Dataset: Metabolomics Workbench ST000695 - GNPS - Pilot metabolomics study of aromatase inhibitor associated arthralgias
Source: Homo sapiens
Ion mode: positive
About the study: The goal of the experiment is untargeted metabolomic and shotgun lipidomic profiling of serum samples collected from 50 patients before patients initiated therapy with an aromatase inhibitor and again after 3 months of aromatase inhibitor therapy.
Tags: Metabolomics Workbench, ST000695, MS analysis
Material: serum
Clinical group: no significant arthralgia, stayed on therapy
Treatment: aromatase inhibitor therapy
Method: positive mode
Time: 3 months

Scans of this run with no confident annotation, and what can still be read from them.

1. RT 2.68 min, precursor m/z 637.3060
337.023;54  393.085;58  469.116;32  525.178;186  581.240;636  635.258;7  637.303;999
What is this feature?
Tentative composition C33H51O8P2+. This ion alone may not settle the call. Estimated probability 0.72.
Peaks: 393.085: C15H23O8P2+ | 469.116: C21H27O8P2+ | 525.178: C25H35O8P2+ | 581.240: C29H43O8P2+ loss of C4H8 | 637.303: C33H51O8P2+ (precursor)

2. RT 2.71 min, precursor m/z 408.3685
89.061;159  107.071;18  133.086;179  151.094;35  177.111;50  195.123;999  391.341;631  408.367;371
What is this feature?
Tentatively 2-[2-[2-(2-tetradecoxyethoxy)ethoxy]ethoxy]ethanol, CCCCCCCCCCCCCCOCCOCCOCCOCCO or a related isomer (C22H46O5, [M+NH4]+). Likely class: Organooxygen compounds. Estimated probability 0.51.
Peaks: 195.123: C8H19O5+ | 391.341: C22H47O5+ loss of NH3 | 408.367: C22H50NO5+ (precursor)
Candidates for C22H46O5 [M+NH4]+, with the chance of each: 2-[2-[2-(2-tetradecoxyethoxy)ethoxy]ethoxy]ethanol, CCCCCCCCCCCCCCOCCOCCOCCOCCO 0.51 | other 0.49

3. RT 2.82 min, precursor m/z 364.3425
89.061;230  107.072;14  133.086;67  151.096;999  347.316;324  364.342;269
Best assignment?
Likely 2-[2-(2-tetradecoxyethoxy)ethoxy]ethanol, CCCCCCCCCCCCCCOCCOCCOCCO or a close isomer (C20H42O4, [M+NH4]+). Likely class: Organooxygen compounds. Estimated probability 0.72.
Peaks: 151.096: C6H15O4+ | 347.316: C20H43O4+ loss of NH3 | 364.342: C20H46NO4+ (precursor)
Candidates for C20H42O4 [M+NH4]+, with the chance of each: 2-[2-(2-tetradecoxyethoxy)ethoxy]ethanol, CCCCCCCCCCCCCCOCCOCCOCCO 0.72 | other 0.28

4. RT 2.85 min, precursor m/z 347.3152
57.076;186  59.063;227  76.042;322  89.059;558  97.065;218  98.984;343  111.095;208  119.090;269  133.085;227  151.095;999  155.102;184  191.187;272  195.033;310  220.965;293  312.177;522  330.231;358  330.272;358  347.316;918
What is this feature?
Ion formula C20H43O4+; adduct and structure open. This scan alone may not settle the call.

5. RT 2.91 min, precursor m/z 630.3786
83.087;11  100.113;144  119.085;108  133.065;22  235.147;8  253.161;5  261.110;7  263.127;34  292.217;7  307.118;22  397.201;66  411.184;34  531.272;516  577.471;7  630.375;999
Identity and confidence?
Candidate ion formulas, none certain: C39H52NO6+ (score 0.08, explains 94%). Fragments with one fitting formula: 100.113 C6H14N+.

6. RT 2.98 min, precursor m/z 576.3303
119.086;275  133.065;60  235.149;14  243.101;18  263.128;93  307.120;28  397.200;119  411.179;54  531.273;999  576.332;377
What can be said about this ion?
Candidate ion formulas, none certain: C35H46NO6+ (score 0.16, explains 100%). Neutral losses: C2H7N to 531.273. Fragments with one fitting formula: 119.086 C9H11+.

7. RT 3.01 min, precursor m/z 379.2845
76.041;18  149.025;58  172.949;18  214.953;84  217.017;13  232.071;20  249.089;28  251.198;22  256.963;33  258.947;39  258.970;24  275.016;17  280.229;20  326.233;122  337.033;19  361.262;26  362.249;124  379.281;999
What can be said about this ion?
Ion formula C21H40NaO4+; adduct and structure open. This ion alone may not settle the call.

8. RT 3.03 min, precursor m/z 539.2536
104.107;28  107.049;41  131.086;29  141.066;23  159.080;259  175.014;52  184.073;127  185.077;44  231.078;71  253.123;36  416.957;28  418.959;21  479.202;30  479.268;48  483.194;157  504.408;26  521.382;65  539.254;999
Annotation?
Neutral losses: C4H8 to 483.194. Fragments with one fitting formula: 131.086 C10H11+, 104.107 C5H14NO+.

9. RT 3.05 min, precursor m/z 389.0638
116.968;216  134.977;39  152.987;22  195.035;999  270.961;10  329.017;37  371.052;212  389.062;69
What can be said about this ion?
Possibly a dimer of the ion at 195.035. Candidate ion formulas, none certain: C20H16Cl2FN2O+ (score 0.95, explains 100%). The first would be C20H15Cl2FN2O as [M+H]+. If C20H16Cl2FN2O+: peaks explained: 371.052 C20H14Cl2FN2+, 116.968 C2H4Cl2F+.

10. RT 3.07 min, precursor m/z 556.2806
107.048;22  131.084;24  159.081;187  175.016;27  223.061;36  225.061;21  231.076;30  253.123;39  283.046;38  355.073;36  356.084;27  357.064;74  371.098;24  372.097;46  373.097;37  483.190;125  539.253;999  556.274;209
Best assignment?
Neutral losses: NH3 to 539.253.

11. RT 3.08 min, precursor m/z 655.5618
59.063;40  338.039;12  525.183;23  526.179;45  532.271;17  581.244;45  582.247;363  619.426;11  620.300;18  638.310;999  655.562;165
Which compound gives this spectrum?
Tentative composition C38H75N2O6+. This ion alone may not settle the call. Some main peaks are unassigned, so the spectrum may be mixed.

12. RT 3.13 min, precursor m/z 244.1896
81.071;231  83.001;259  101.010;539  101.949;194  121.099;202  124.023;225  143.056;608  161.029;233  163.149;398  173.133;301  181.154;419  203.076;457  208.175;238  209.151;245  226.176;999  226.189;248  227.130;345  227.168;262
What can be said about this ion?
Tentative composition C13H26NO3+. Some main peaks are unassigned, so the spectrum may be mixed.

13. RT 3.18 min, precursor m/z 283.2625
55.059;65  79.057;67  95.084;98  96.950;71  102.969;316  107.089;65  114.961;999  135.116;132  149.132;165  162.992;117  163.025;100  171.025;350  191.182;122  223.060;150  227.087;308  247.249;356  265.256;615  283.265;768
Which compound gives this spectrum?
Ion formula C18H35O2+; adduct and structure open.

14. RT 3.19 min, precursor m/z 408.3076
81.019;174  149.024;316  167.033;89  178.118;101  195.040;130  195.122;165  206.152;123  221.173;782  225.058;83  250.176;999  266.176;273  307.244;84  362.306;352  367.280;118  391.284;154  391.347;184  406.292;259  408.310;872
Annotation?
Ion formula C24H42NO4+; adduct and structure open. This scan alone may not settle the call. Estimated probability 0.93.
Peaks: 81.019: CH5O4+ | 149.024: C8H5O3+ | 167.033: C8H7O4+ | 221.173: C11H25O4+ | 266.176: C15H24NO3+ | 307.244: C23H31+ | 362.306: C23H40NO2+ loss of CH2O2 | 391.284: C24H39O4+ loss of NH3 | 408.310: C24H42NO4+ (precursor)

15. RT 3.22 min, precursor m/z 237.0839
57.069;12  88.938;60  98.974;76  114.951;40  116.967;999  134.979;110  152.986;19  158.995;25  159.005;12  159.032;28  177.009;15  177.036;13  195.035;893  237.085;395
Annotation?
Probably not a sample metabolite as such: calcium adduct ion, CaC8H21O3S+. Estimated probability 0.93.

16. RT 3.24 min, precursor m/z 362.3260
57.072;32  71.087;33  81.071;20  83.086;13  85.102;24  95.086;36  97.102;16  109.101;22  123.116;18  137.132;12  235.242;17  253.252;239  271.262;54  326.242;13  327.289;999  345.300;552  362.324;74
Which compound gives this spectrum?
Probably MG 17:0, C20H40O4, as [M+NH4]+. Estimated probability 0.83.
Peaks: 253.252: C17H33O+ | 271.262: C17H35O2+ loss of C3H9NO2 | 327.289: C20H39O3+ loss of H2O + NH3 | 345.300: C20H41O4+ loss of NH3 | 362.324: C20H44NO4+ (precursor)

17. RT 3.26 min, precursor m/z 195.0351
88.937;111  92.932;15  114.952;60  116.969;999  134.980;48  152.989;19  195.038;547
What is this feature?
Reads as inorganic or metal-containing ion. Estimated probability 0.80.

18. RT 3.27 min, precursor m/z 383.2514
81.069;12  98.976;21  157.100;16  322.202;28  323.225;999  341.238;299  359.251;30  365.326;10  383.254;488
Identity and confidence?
Tentative composition C20H40KO4+. This ion alone may not settle the call. Some main peaks are unassigned, so the spectrum may be mixed.

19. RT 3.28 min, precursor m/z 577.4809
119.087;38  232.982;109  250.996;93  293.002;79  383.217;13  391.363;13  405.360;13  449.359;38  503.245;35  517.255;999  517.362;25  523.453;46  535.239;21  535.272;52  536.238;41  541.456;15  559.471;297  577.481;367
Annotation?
Tentative composition C36H65O5+. This scan alone may not settle the call. Some main peaks are unassigned, so the spectrum may be mixed.

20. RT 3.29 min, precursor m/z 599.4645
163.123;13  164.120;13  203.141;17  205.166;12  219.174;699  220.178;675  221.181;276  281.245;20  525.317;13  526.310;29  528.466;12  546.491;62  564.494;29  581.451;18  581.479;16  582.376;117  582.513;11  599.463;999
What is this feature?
Tentative composition C36H64NaO5+. This ion alone may not settle the call.

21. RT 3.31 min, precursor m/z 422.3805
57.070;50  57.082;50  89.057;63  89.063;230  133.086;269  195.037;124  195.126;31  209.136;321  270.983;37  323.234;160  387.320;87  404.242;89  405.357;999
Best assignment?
Neutral losses: NH3 to 405.357. Fragments with one fitting formula: 57.070 C4H9+.

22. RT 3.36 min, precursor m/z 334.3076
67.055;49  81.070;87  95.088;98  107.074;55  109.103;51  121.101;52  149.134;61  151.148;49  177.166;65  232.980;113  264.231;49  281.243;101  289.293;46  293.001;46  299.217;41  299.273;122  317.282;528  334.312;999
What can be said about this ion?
Tentative composition C22H40NO+. This scan alone may not settle the call. Estimated probability 0.83.
Peaks: 67.055: C5H7+ | 81.070: C6H9+ | 121.101: C9H13+ | 149.134: C11H17+ | 151.148: C11H19+ | 264.231: C17H30NO+ loss of C5H10 | 299.273: C22H35+ loss of H2O + NH3 | 317.282: C22H37O+ loss of NH3 | 334.312: C22H40NO+ (precursor)

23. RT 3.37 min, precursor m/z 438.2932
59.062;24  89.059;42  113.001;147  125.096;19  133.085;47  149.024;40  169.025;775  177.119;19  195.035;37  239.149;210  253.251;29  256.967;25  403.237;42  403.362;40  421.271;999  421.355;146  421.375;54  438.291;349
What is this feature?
Candidate ion formulas, none certain: C21H41N3NaO5+ (score 0.75, explains 67%); C21H45NO6P+ (score 0.23, explains 70%). The first would be C21H41N3O5 as [M+Na]+. If C21H41N3NaO5+: fragment formulas: 421.271 C21H38N2NaO5+, 149.024 C8H5O3+. Neutral losses: NH3 to 421.271.

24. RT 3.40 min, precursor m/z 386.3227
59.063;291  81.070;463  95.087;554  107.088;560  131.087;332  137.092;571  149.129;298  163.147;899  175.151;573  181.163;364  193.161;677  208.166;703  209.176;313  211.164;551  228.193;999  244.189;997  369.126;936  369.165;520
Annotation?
Tentative composition C22H44NO4+. This scan alone may not settle the call. Some main peaks are unassigned, so the spectrum may be mixed.

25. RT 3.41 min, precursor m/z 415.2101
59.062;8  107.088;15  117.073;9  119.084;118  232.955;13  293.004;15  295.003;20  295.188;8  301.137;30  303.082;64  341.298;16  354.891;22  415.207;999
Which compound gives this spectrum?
Tentative composition C22H32NaO6+. Estimated probability 0.80.
Peaks: 303.082: C14H16NaO6+ | 415.207: C22H32NaO6+ (precursor)
